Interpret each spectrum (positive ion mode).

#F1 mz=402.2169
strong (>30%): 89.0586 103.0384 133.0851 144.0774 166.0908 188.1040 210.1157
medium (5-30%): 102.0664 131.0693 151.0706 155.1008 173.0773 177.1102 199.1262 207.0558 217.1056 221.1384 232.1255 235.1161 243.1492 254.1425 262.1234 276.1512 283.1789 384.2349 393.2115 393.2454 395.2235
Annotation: Reads as magnesium adduct ion (MgC12H34N4O9+). Eluted at 3.4 min.

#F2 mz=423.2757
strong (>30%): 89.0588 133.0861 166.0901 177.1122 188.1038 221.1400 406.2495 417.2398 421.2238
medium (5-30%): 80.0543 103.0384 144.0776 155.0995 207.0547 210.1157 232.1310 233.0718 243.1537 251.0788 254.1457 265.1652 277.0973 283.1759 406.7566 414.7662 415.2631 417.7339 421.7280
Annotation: Losses from the precursor: NH3 to 406.2495. By mass alone: 103.0384 C4H7O3+, 89.0588 C4H9O2+. Commonly read as 89.0588 (polyethylene glycol unit), though other structures fit. Eluted at 3.4 min.

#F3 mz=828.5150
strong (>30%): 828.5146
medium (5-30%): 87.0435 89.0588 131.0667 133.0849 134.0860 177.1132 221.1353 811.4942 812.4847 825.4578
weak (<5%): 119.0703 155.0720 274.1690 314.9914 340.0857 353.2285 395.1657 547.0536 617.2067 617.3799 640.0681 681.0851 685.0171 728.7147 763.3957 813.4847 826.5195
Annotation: Tentative composition C36H78NO19+. Eluted at 3.4 min.

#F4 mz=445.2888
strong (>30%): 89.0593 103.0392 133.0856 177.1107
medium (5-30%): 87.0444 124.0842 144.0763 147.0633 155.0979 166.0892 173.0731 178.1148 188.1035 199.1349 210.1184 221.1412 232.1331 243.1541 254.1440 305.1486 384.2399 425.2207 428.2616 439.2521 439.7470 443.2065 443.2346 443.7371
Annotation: Losses from the precursor: NH3 to 428.2616. By mass alone: 103.0392 C4H7O3+, 89.0593 C4H9O2+, 87.0444 C4H7O2+. Commonly read as 89.0593 (polyethylene glycol unit), though other structures fit. Eluted at 3.5 min.

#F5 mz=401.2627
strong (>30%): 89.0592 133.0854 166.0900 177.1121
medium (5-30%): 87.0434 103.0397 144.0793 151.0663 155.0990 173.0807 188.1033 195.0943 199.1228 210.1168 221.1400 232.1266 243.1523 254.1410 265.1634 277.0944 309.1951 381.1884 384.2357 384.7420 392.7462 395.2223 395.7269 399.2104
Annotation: Losses from the precursor: NH3 to 384.2357. By mass alone: 103.0397 C4H7O3+, 89.0592 C4H9O2+, 87.0434 C4H7O2+. Commonly read as 89.0592 (polyethylene glycol unit), though other structures fit. Eluted at 3.4 min.

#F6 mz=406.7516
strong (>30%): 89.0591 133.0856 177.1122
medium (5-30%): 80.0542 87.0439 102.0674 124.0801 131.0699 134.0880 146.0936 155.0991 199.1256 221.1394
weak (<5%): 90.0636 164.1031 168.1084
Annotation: By mass alone: 89.0591 C4H9O2+, 87.0439 C4H7O2+. Commonly read as 89.0591 (polyethylene glycol unit), though other structures fit. Eluted at 3.4 min.

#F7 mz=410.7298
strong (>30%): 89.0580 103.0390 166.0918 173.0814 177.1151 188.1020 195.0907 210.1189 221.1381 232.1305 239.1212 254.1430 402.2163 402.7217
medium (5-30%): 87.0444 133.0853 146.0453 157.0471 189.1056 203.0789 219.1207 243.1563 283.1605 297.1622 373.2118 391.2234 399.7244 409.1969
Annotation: By mass alone: 103.0390 C4H7O3+, 87.0444 C4H7O2+. Eluted at 3.4 min.

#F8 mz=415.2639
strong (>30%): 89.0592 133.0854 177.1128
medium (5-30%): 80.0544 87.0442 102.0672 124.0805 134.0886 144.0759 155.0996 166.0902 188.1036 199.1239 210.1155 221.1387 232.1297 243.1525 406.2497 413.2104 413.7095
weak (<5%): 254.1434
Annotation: By mass alone: 144.0759 C5H10N3O2+, 89.0592 C4H9O2+, 87.0442 C4H7O2+. Commonly read as 89.0592 (polyethylene glycol unit), though other structures fit. Eluted at 3.4 min.

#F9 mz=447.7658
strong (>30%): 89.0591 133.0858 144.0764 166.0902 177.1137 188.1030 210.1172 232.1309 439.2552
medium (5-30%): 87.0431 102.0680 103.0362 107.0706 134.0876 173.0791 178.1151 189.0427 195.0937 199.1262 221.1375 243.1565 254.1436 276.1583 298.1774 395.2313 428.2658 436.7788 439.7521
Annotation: By mass alone: 107.0706 C4H11O3+, 89.0591 C4H9O2+, 87.0431 C4H7O2+. Commonly read as 89.0591 (polyethylene glycol unit), though other structures fit. Eluted at 3.5 min.

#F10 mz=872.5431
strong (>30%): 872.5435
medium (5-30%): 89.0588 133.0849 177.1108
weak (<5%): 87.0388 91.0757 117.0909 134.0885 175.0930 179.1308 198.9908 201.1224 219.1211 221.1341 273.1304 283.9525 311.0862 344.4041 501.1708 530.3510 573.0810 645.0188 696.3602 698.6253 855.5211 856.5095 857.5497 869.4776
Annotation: Likely OCCOCCOCCOCCOCCOCCOCCOCCOCCOCCOCCOCCOCCOCCOCCOCCOCCOCCOCCO (C38H78O20, [M+NH4]+). Class: Organooxygen compounds. Eluted at 3.5 min.
Assigned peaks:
  872.5435 C38H82NO20+ precursor
  856.5095 C37H78NO20+ loss of CH4
  530.3510 C24H52NO11+
  219.1211 C10H19O5+
  117.0909 C6H13O2+
  91.0757 C4H11O2+ (piece *CCOCCO)
  89.0588 C4H9O2+ (piece *CCOCCO)
Candidates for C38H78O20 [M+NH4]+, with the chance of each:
  OCCOCCOCCOCCOCCOCCOCCOCCOCCOCCOCCOCCOCCOCCOCCOCCOCCOCCOCCO, p=0.72
  other, p=0.28

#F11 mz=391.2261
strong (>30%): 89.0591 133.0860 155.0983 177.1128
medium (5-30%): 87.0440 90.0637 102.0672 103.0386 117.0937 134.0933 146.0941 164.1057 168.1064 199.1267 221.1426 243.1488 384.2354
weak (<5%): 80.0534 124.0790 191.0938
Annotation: Reads as magnesium adduct ion (MgC14H36N2O7Na+). Eluted at 3.4 min.

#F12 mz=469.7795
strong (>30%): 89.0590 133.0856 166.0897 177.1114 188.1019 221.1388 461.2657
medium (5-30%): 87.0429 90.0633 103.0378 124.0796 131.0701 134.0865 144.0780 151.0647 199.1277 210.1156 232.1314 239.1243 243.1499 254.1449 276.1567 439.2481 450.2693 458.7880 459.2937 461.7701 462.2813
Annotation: By mass alone: 103.0378 C4H7O3+, 89.0590 C4H9O2+, 87.0429 C4H7O2+. Commonly read as 89.0590 (polyethylene glycol unit), though other structures fit. Eluted at 3.5 min.

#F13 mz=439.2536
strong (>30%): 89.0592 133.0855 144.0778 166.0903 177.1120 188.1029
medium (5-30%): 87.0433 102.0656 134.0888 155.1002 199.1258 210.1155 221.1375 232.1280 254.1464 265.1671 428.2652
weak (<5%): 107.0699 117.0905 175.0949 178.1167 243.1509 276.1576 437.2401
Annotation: Tentative composition C20H39O10+. A better scan would help confirm this. Eluted at 3.5 min.
Assigned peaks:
  221.1375 C10H21O5+
  117.0905 C6H13O2+
  107.0699 C4H11O3+
  89.0592 C4H9O2+
  87.0433 C4H7O2+

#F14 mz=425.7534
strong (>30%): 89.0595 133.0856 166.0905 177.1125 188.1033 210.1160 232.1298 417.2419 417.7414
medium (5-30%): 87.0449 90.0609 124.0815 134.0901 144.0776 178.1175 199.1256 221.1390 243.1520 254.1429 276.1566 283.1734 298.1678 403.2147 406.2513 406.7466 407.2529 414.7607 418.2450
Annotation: By mass alone: 89.0595 C4H9O2+, 87.0449 C4H7O2+. Commonly read as 89.0595 (polyethylene glycol unit), though other structures fit. Eluted at 3.4 min.

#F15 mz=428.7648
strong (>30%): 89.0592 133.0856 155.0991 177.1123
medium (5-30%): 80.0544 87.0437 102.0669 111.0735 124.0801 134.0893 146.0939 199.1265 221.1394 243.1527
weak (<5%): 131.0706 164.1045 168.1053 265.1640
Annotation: By mass alone: 89.0592 C4H9O2+, 87.0437 C4H7O2+. Commonly read as 89.0592 (polyethylene glycol unit), though other structures fit. Eluted at 3.5 min.

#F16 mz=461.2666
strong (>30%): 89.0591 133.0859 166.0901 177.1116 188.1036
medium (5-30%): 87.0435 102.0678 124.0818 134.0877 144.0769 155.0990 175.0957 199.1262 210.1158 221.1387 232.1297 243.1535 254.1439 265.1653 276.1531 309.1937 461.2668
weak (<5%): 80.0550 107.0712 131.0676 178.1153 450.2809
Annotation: By mass alone: 89.0591 C4H9O2+, 87.0435 C4H7O2+. Commonly read as 89.0591 (polyethylene glycol unit), though other structures fit. Eluted at 3.5 min.

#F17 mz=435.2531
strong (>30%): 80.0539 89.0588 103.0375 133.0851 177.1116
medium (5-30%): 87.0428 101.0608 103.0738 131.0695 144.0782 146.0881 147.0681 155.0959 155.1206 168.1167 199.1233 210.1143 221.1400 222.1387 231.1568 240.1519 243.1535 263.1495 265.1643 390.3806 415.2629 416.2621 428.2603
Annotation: By mass alone: 89.0588 C4H9O2+, 87.0428 C4H7O2+. Commonly read as 89.0588 (polyethylene glycol unit), though other structures fit. Eluted at 3.5 min.

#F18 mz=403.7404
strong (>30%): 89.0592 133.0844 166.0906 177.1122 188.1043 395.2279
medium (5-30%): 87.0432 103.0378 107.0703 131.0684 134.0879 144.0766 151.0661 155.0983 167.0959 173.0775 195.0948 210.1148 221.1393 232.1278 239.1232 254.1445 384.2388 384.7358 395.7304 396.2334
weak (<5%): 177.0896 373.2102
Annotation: By mass alone: 107.0703 C4H11O3+, 103.0378 C4H7O3+, 89.0592 C4H9O2+, 87.0432 C4H7O2+. Commonly read as 89.0592 (polyethylene glycol unit), though other structures fit. Eluted at 3.4 min.

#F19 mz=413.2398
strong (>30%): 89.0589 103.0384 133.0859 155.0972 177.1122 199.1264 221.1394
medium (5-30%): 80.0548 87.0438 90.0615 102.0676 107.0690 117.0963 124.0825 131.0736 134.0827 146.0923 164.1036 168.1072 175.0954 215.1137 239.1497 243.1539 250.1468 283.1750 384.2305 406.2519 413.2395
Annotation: Reads as magnesium adduct ion (MgC15H39N3O6S+). Eluted at 3.4 min.

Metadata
Sample origin: Homo sapiens
Acquired on: maXis
Study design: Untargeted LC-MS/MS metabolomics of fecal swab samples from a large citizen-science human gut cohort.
Clinical group: unhealthy (not otherwise specified)
Extract: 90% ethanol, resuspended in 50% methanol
Material: feces
Study: AmericanGut3K dataset
Repository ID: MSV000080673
